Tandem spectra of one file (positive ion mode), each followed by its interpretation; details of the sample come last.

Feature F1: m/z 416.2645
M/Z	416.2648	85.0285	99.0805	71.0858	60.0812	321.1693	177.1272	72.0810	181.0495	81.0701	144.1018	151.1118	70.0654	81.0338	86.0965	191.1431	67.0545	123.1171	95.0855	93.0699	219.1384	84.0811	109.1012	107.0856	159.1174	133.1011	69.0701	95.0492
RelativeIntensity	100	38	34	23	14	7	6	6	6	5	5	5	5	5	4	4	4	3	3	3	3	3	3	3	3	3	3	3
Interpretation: Tentatively the lipid CAR 14:2;O3 (C21H37NO7, [M+H]+). (p = 0.59). tR 2.6 min.
Fragment ions: 416.2648 = C21H38NO7+ precursor; 321.1693 = C18H25O5+ (C3H13NO2 lost); 219.1384 = C14H19O2+; 191.1431 = C13H19O+; 181.0495 = C9H9O4+; 177.1272 = C12H17O+; 159.1174 = C12H15+; 151.1118 = C10H15O+; 144.1018 = C7H14NO2+; 133.1011 = C10H13+; 123.1171 = C9H15+; 109.1012 = C8H13+; 107.0856 = C8H11+; 99.0805 = C6H11O+; 95.0855 = C7H11+; 95.0492 = C6H7O+; 93.0699 = C7H9+; 86.0965 = C5H12N+; 85.0285 = C4H5O2+; 84.0811 = C5H10N+; 81.0701 = C6H9+; 81.0338 = C5H5O+; 72.0810 = C4H10N+; 71.0858 = C5H11+; 70.0654 = C4H8N+; 69.0701 = C5H9+; 67.0545 = C5H7+; 60.0812 = C3H10N+

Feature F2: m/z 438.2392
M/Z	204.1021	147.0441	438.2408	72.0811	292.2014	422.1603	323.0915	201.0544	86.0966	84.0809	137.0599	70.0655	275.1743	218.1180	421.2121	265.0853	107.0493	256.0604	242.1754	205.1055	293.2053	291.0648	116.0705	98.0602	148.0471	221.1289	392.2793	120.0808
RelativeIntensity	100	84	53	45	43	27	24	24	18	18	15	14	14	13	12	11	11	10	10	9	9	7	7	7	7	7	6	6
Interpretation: [M+H]+ of C25H31N3O4; probably Dicoumaroyl Spermidine, O=C(C=Cc1ccc(O)cc1)NCCCCNCCCNC(=O)C=Cc1ccc(O)cc1 or a near isomer. (p = 0.80). tR 2.6 min.
Fragment ions: 438.2408 = C25H32N3O4+ precursor; 421.2121 = C25H29N2O4+ (NH3 lost); 292.2014 = C16H26N3O2+; 275.1743 = C16H23N2O2+; 265.0853 = C17H13O3+; 256.0604 = C14H10NO4+; 242.1754 = C13H24NO3+; 221.1289 = C12H17N2O2+; 218.1180 = C13H16NO2+; 204.1021 = C12H14NO2+; 201.0544 = C12H9O3+; 147.0441 = C9H7O2+; 137.0599 = C8H9O2+; 120.0808 = C8H10N+; 116.0705 = C5H10NO2+; 107.0493 = C7H7O+; 98.0602 = C5H8NO+; 86.0966 = C5H12N+; 84.0809 = C5H10N+; 72.0811 = C4H10N+; 70.0655 = C4H8N+
Possible structures for C25H31N3O4 [M+H]+ (probability): Dicoumaroyl Spermidine, O=C(C=Cc1ccc(O)cc1)NCCCCNCCCNC(=O)C=Cc1ccc(O)cc1, p=41%; O=C1CC(c2ccc(O)cc2)NCCCN(C(=O)C=Cc2ccc(O)cc2)CCCCN1, p=10%; not listed, p=49%

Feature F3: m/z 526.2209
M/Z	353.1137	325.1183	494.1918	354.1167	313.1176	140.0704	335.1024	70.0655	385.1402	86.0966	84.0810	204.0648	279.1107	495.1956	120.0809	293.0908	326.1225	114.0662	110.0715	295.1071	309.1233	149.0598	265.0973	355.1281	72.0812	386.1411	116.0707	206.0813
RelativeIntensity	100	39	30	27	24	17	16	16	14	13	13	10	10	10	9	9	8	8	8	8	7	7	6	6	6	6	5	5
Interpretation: Ion formula probably C27H32N3O8+. (p = 0.53). tR 2.8 min.
Fragment ions: 494.1918 = C26H28N3O7+ (CH4O lost); 385.1402 = C20H21N2O6+; 355.1281 = C19H19N2O5+; 353.1137 = C19H17N2O5+; 335.1024 = C19H15N2O4+; 325.1183 = C18H17N2O4+; 313.1176 = C17H17N2O4+; 309.1233 = C18H17N2O3+; 295.1071 = C17H15N2O3+; 293.0908 = C17H13N2O3+; 279.1107 = C14H17NO5+•; 265.0973 = C16H13N2O2+; 206.0813 = C11H12NO3+; 204.0648 = C11H10NO3+; 149.0598 = C9H9O2+; 140.0704 = C7H10NO2+; 120.0809 = C8H10N+; 116.0707 = C5H10NO2+; 114.0662 = C4H8N3O+; 110.0715 = C5H8N3+; 86.0966 = C5H12N+; 84.0810 = C5H10N+; 72.0812 = C4H10N+; 70.0655 = C4H8N+

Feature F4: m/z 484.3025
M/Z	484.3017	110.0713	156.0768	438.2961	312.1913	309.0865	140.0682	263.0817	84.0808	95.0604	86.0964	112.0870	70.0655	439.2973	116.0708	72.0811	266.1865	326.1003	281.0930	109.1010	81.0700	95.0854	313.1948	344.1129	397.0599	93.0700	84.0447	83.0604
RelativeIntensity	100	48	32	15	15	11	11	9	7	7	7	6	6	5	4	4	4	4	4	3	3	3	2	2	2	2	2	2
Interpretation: Ion formula probably C24H42N3O7+. (p = 0.54). tR 2.8 min.
Fragment ions: 484.3017 = C24H42N3O7+ precursor; 438.2961 = C23H40N3O5+ (CH2O2 lost); 312.1913 = C15H26N3O4+; 266.1865 = C14H24N3O2+; 263.0817 = C16H11N2O2+; 156.0768 = C6H10N3O2+; 116.0708 = C5H10NO2+; 112.0870 = C5H10N3+; 110.0713 = C5H8N3+; 109.1010 = C8H13+; 95.0854 = C7H11+; 95.0604 = C5H7N2+; 93.0700 = C7H9+; 86.0964 = C5H12N+; 84.0808 = C5H10N+; 84.0447 = C4H6NO+; 83.0604 = C4H7N2+; 81.0700 = C6H9+; 72.0811 = C4H10N+; 70.0655 = C4H8N+

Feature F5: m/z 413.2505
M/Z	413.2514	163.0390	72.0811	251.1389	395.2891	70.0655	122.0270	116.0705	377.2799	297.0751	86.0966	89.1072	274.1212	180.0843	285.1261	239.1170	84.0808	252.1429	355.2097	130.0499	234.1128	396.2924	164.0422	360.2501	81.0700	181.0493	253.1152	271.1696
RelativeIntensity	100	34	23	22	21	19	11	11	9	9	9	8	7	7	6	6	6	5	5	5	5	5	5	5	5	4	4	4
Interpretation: Low-mass fragments fit 130.0499 C5H8NO3+, 116.0705 C5H10NO2+, 89.1072 C4H13N2+, 86.0966 C5H12N+, 84.0808 C5H10N+, 81.0700 C6H9+, 72.0811 C4H10N+, 70.0655 C4H8N+. tR 2.8 min.

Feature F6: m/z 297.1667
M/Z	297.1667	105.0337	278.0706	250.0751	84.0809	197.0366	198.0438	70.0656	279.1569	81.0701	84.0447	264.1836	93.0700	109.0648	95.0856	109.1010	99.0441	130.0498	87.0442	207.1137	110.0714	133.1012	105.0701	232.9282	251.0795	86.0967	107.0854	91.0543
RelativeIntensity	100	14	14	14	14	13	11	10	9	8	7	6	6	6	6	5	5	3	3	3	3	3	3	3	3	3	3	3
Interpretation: Precursor loses H2O to 279.1569. Low-mass fragments fit 133.1012 C10H13+, 109.1010 C8H13+, 107.0854 C8H11+, 105.0701 C8H9+, 95.0856 C7H11+, 93.0700 C7H9+, 91.0543 C7H7+, 87.0442 C4H7O2+, 86.0967 C5H12N+, 84.0809 C5H10N+, 84.0447 C4H6NO+, 81.0701 C6H9+, 70.0656 C4H8N+. tR 2.8 min.

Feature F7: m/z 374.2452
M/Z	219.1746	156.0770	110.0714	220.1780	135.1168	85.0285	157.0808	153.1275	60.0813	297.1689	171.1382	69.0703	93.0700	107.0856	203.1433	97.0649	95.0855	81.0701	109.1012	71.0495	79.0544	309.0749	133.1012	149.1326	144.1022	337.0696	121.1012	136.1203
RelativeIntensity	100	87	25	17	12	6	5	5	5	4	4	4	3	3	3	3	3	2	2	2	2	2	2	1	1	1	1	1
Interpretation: C21H32N3O3+; most likely C21H31N3O3 as [M+H]+. No structure assigned. Class: Carboxylic acids and derivatives. This scan alone may not settle the call. (p = 0.84). tR 2.9 min.
Fragment ions: 219.1746 = C15H23O+; 156.0770 = C6H10N3O2+; 153.1275 = C10H17O+; 135.1168 = C10H15+; 110.0714 = C5H8N3+; 85.0285 = C4H5O2+; 60.0813 = C3H10N+
Possible structures for C21H31N3O3 [M+H]+ (probability): CC(C)(C)c1cc(CNC(Cc2cnc[nH]2)C(=O)O)cc(C(C)(C)C)c1O (in silico), p=16%; not listed, p=84%

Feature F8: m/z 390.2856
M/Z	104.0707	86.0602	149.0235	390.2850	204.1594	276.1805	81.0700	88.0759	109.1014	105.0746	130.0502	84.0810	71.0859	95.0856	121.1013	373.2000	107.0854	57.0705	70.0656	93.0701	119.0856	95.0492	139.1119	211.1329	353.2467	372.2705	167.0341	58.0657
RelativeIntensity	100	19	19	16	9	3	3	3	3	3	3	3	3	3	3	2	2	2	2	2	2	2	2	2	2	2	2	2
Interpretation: Ion formula probably C20H40NO6+. This scan alone may not settle the call. (p = 0.57). tR 3.1 min.
Fragment ions: 390.2850 = C20H40NO6+ precursor; 204.1594 = C10H22NO3+; 149.0235 = C8H5O3+

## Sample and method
Species: Mus musculus
MS platform: Q Exactive
Preparation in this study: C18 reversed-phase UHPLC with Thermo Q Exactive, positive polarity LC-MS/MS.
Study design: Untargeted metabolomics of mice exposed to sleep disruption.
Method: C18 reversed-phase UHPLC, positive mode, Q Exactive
Treatment: sleep disruption (group not specified)
Strain: C57BL/6N
Title: ONR MouseStudy
Accession: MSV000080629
